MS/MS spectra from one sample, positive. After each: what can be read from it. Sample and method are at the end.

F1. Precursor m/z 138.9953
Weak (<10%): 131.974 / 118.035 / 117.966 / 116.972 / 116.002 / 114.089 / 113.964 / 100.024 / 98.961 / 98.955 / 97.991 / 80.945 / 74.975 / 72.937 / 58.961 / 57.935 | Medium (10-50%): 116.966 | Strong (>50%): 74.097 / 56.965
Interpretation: Reads as inorganic or metal-containing ion. It comes off at 3.9 min.

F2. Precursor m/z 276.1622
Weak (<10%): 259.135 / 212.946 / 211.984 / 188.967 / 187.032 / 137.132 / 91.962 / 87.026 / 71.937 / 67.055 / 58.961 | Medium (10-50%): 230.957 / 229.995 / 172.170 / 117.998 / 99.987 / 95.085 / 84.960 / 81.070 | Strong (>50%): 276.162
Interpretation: Neutral losses: NH3 to 259.135. It comes off at 4.4 min.

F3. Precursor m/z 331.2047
Weak (<10%): 308.897 / 93.857 / 73.884 | Medium (10-50%): 331.203 [precursor] / 268.172 [C15H26NOS+ loss of CH5NO2] | Strong (>50%): 210.185 [C13H24NO+ loss of C3H7NO2S]
Interpretation: Composition C16H31N2O3S+; not identified further. This scan alone may not settle the call. It comes off at 4.8 min.

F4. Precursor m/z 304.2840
Weak (<10%): 258.882 / 256.263 / 237.908 / 225.798 / 118.086 [C5H12NO2+ loss of C12H26O] / 103.981 / 90.977 / 86.060 [C4H8NO+] / 84.960 / 75.084 / 60.045 | Medium (10-50%): 85.101 [C6H13+] / 74.060 [C3H8NO+] / 71.086 [C5H11+] / 58.066 [C3H8N+] / 57.070 [C4H9+] / 56.050 [C3H6N+] | Strong (>50%): 304.284 [precursor] / 122.081 [C4H12NO3+ loss of C13H26]
Interpretation: [M+H]+ of C17H37NO3; a weak lead is N,N-bis(2-hydroxyethyl)tridecan-1-amine oxide, CCCCCCCCCCCCC[N+]([O-])(CCO)CCO or something close to it. It comes off at 6.0 min.
Possible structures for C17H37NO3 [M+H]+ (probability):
  N,N-bis(2-hydroxyethyl)tridecan-1-amine oxide, CCCCCCCCCCCCC[N+]([O-])(CCO)CCO, p=0.51
  CCCCCCCCCCCC(C)[N+]([O-])(CCO)CCO (in silico), p=0.03
  something else, p=0.46

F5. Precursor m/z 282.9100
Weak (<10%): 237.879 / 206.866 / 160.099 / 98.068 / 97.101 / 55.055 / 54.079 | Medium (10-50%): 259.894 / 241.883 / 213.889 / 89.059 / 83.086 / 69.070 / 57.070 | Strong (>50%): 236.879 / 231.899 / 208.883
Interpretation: Reads as inorganic or metal-containing ion. It comes off at 7.8 min.

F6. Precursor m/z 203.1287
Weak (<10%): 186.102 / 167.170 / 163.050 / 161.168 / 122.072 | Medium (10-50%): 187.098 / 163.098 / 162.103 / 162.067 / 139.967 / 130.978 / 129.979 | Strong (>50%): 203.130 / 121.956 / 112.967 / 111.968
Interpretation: Tentative composition C11H15N4+. The call may need more than this one scan. Some main peaks are unassigned, so the spectrum may be mixed. It comes off at 7.9 min.

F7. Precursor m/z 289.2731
Weak (<10%): 258.087 / 248.904 / 242.907 / 220.896 / 202.107 / 60.960 | Medium (10-50%): 220.934 / 107.070 [C4H11O3+ loss of C13H26] / 89.060 / 85.101 [C6H13+] / 71.086 [C5H11+] | Strong (>50%): 90.977 / 57.070 [C4H9+]
Interpretation: C17H37O3+; most likely C17H36O3 as [M+H]+. No structure assigned. It comes off at 8.0 min.
Possible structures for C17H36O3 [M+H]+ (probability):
  2-(2-tridecoxyethoxy)ethanol, CCCCCCCCCCCCCOCCOCCO, p=0.30
  2-[2-(11-methyldodecoxy)ethoxy]ethanol, CC(C)CCCCCCCCCCOCCOCCO, p=0.04
  something else, p=0.66

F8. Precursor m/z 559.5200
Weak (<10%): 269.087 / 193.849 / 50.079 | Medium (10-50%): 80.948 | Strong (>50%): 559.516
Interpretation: Tentative composition C34H68N2NaO2+. This ion alone may not settle the call. It comes off at 8.4 min.

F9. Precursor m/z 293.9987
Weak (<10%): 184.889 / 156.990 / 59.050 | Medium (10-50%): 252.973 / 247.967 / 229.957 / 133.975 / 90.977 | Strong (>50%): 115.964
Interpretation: Reads as inorganic or metal-containing ion. It comes off at 8.8 min.

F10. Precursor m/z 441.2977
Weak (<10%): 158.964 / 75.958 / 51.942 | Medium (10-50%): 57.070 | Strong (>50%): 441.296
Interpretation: Tentative composition C26H42NaO4+. This scan alone may not settle the call. It comes off at 9.6 min.

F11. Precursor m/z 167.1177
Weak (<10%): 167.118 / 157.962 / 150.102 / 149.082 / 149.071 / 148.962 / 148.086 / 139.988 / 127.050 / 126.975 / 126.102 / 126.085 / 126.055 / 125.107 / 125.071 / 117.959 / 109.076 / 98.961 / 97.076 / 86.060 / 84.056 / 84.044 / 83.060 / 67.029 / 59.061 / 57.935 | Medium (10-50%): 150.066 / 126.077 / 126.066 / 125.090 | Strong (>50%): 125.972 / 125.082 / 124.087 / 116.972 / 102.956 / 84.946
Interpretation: No confident match or formula. It comes off at 9.6 min.

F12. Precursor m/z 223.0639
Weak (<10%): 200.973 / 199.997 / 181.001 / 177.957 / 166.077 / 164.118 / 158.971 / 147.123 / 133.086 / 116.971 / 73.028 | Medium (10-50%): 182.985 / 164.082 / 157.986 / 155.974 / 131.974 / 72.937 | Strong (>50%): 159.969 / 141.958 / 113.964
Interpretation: Reads as inorganic or metal-containing ion. It comes off at 9.9 min.

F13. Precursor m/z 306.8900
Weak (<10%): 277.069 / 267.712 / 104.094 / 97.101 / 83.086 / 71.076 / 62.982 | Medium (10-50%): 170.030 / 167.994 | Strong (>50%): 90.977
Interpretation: No confident match or formula. It comes off at 11.3 min.

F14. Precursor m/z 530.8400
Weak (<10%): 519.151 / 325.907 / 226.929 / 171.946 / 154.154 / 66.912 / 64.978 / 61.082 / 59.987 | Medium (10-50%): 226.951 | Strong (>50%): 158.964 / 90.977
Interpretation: Probably not a sample metabolite as such: salt cluster ion, C5H9O12Cl2Na7K+. It comes off at 11.8 min.

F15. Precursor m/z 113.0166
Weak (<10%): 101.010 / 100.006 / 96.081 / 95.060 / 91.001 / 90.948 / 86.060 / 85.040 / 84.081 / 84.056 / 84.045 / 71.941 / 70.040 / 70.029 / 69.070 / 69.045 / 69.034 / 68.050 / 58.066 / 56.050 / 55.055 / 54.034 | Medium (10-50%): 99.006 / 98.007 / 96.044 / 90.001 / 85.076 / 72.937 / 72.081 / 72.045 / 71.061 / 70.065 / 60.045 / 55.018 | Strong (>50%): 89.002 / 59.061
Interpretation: Unassigned. It comes off at 11.8 min.

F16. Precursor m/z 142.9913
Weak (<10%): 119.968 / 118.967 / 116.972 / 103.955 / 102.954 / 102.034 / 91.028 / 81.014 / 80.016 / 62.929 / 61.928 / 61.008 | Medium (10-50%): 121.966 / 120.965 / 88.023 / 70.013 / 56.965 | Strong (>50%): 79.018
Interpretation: Reads as inorganic or metal-containing ion. It comes off at 11.9 min.

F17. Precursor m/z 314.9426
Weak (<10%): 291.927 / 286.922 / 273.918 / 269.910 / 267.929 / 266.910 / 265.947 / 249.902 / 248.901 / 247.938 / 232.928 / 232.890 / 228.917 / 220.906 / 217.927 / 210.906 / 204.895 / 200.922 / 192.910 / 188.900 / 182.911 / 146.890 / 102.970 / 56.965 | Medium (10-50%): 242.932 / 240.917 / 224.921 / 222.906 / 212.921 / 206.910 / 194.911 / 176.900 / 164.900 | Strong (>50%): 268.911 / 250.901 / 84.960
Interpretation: Reads as inorganic or metal-containing ion. It comes off at 11.9 min.

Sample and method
Source given for the study: food fermentation metagenome
Mass spectrometer: Q Exactive
Preparation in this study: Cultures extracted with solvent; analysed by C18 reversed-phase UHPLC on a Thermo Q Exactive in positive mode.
Study design: Untargeted metabolomics of cheese-associated microbial cultures, including bacterial and fungal isolates grown alone and in co-culture with E. coli strains. The design includes monocultures and pairwise co-cultures plus solvent, wash and standard runs.
Method: C18 RP-UHPLC positive, Q Exactive
Study: cheese cultures - Jan 2018
Tags: cheese, bacteria, fungi, untargeted
